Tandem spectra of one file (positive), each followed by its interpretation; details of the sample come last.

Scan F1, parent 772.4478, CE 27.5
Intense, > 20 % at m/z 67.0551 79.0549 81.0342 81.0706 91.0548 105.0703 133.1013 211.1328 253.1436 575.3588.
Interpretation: C39H66NO14+; most likely C39H62O14 as [M+NH4]+. No structure assigned.

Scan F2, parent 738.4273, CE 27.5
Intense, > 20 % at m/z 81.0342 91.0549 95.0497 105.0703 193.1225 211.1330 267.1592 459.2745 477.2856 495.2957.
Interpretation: C35H64NO15+; most likely C35H60O15 as [M+NH4]+. No structure assigned.

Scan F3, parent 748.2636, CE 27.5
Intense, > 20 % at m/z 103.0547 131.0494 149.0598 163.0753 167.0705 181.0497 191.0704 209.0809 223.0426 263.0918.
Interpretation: Fragments with one fitting formula: 167.0705 C9H11O3+, 103.0547 C8H7+. Tentative formulas, best first: C36H46NO14S+ (score 0.15, explains 96%). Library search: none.

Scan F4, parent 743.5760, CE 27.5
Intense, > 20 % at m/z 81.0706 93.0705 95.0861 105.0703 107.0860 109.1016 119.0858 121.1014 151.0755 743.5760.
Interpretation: Fragments with one fitting formula: 151.0755 C9H11O2+, 121.1014 C9H13+, 119.0858 C9H11+, 109.1016 C8H13+, 107.0860 C8H11+, 105.0703 C8H9+, 95.0861 C7H11+, 93.0705 C7H9+. No formula scored well. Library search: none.

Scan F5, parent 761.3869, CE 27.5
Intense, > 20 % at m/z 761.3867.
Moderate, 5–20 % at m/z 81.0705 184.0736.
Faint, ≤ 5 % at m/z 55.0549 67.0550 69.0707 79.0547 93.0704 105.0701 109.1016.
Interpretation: Fragments with one fitting formula: 109.1016 C8H13+, 105.0701 C8H9+, 93.0704 C7H9+, 79.0547 C6H7+. No formula scored well. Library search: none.

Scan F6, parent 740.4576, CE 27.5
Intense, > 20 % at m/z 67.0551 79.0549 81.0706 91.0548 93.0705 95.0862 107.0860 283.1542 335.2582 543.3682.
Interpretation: Tentative composition C39H66NO12+.

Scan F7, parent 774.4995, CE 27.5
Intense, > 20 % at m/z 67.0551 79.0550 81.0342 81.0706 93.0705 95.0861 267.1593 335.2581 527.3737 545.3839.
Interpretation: Fragments with one fitting formula: 95.0861 C7H11+. No formula scored well. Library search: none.

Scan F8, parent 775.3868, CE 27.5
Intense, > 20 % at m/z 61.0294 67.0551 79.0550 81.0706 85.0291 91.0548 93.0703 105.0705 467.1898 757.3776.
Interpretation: Neutral losses: H2O to 757.3776. Fragments with one fitting formula: 105.0705 C8H9+, 93.0703 C7H9+, 91.0548 C7H7+. No formula scored well. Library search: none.

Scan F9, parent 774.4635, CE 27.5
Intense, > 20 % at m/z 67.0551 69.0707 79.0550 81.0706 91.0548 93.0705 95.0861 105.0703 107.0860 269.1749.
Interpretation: C39H68NO14+; most likely C39H64O14 as [M+NH4]+. No structure assigned.

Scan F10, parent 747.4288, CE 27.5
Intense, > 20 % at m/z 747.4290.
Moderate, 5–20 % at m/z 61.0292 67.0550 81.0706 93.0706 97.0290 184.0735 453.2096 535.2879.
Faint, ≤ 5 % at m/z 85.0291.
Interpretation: Fragments with one fitting formula: 97.0290 C5H5O2+. No formula scored well. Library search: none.

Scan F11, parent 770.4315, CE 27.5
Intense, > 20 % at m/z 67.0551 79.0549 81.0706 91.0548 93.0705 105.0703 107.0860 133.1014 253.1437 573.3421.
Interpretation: C39H64NO14+; most likely C39H60O14 as [M+NH4]+. No structure assigned.

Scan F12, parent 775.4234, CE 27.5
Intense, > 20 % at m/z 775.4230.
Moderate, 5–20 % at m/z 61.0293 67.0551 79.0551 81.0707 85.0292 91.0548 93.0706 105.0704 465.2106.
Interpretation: Fragments with one fitting formula: 105.0704 C8H9+, 91.0548 C7H7+. No formula scored well. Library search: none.

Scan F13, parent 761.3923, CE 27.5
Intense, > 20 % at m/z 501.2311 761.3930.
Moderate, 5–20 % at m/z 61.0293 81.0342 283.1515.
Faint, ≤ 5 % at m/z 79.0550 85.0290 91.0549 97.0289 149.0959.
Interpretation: C35H62NaO16+; most likely C35H62O16 as [M+Na]+. No structure assigned.

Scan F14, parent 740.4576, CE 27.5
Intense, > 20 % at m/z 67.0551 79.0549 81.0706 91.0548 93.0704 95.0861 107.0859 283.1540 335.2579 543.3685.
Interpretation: Tentative composition C39H66NO12+.

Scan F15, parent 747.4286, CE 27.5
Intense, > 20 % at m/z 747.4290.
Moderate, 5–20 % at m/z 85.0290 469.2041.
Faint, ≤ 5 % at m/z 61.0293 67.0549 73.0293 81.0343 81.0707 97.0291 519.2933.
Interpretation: Fragments with one fitting formula: 85.0290 C4H5O2+. No formula scored well. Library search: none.

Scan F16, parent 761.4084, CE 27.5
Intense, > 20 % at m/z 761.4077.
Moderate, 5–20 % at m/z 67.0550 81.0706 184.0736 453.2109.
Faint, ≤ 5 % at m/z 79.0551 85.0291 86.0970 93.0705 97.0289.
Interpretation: Fragments with one fitting formula: 97.0289 C5H5O2+, 86.0970 C5H12N+. No formula scored well. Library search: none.

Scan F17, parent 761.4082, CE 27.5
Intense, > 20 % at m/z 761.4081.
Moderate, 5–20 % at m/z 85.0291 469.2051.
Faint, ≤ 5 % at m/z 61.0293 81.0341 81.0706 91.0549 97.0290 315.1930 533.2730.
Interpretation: Tentative composition C39H62NaO13+.

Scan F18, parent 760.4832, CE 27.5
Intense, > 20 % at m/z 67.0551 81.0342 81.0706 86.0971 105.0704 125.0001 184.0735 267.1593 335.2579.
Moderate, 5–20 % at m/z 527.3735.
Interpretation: Fragments with one fitting formula: 105.0704 C8H9+. No formula scored well. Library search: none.

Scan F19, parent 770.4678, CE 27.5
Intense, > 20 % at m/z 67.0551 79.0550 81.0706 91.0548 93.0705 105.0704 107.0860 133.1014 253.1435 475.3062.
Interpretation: Fragments with one fitting formula: 133.1014 C10H13+, 107.0860 C8H11+, 105.0704 C8H9+, 93.0705 C7H9+, 91.0548 C7H7+. No formula scored well. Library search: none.

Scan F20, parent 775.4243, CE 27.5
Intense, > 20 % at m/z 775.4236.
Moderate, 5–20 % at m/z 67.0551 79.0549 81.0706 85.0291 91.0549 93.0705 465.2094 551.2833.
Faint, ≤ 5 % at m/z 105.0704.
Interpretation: Fragments with one fitting formula: 105.0704 C8H9+. No formula scored well. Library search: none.

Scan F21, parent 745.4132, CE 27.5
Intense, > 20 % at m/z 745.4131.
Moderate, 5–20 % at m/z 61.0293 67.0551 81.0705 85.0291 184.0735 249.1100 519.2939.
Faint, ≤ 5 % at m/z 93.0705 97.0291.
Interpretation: No formula scored well. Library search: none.

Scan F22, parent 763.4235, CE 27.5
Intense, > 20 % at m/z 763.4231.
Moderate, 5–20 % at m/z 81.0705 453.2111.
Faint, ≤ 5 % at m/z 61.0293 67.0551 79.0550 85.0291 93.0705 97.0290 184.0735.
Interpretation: Fragments with one fitting formula: 97.0290 C5H5O2+. No formula scored well. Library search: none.

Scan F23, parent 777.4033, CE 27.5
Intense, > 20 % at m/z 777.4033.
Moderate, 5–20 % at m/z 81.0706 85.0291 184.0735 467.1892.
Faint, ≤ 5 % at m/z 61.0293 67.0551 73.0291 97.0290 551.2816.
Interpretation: Fragments with one fitting formula: 97.0290 C5H5O2+. No formula scored well. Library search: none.

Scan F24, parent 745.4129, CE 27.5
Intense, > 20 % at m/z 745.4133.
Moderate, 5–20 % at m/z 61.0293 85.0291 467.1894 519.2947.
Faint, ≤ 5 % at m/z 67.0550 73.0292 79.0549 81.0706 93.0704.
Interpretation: Fragments with one fitting formula: 93.0704 C7H9+. No formula scored well. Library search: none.

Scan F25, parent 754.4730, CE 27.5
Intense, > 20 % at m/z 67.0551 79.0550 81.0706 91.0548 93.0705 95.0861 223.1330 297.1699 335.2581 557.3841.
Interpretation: Fragments with one fitting formula: 95.0861 C7H11+, 93.0705 C7H9+, 91.0548 C7H7+. No formula scored well. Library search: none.

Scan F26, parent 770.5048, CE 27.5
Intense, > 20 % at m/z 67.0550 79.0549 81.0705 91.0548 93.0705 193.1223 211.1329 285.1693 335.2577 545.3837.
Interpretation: Fragments with one fitting formula: 93.0705 C7H9+, 91.0548 C7H7+, 81.0705 C6H9+. No formula scored well. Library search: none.

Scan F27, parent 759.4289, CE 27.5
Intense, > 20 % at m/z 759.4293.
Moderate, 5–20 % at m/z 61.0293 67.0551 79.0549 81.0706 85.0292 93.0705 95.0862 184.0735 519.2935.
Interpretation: Fragments with one fitting formula: 93.0705 C7H9+. No formula scored well. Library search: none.

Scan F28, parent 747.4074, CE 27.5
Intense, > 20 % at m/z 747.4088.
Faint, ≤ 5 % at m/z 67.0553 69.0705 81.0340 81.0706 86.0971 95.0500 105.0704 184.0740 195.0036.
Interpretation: Fragments with one fitting formula: 105.0704 C8H9+, 86.0971 C5H12N+, 81.0340 C5H5O+. No formula scored well. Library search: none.

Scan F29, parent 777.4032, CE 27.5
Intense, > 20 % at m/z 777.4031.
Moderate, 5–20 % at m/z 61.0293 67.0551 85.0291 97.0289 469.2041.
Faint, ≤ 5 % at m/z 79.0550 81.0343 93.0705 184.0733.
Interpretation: Fragments with one fitting formula: 97.0289 C5H5O2+, 93.0705 C7H9+. No formula scored well. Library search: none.

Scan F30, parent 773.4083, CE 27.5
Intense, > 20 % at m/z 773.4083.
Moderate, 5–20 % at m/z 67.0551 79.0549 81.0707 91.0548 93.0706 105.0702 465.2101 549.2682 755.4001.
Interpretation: Neutral losses: H2O to 755.4001. Tentative composition C40H62NaO13+.
Ranked candidates for C40H62O13 [M+Na]+: C=C1CC2CCC(O)C=CC(O)C3OC4CCC(CC(=O)CC5C(CC6OC(CCC1O2)CC(C)C6=C)OC(CC(O)CO)C5OC)OC4C(O)C3O (18%); C=C1CC2CCC(=O)CC3OC4C(O)CC(CCC(O)CC(=O)CC5C(CC6OC(CCC1O2)CC(C)C6=C)OC(CC(O)CO)C5OC)OC4C3O (6%); other (76%)

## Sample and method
Study organism: Punica granatum
Mass spectrometer: Q Exactive
Data set: Reference metabolome of Punica granatum, several tissues, redundant spectra removed
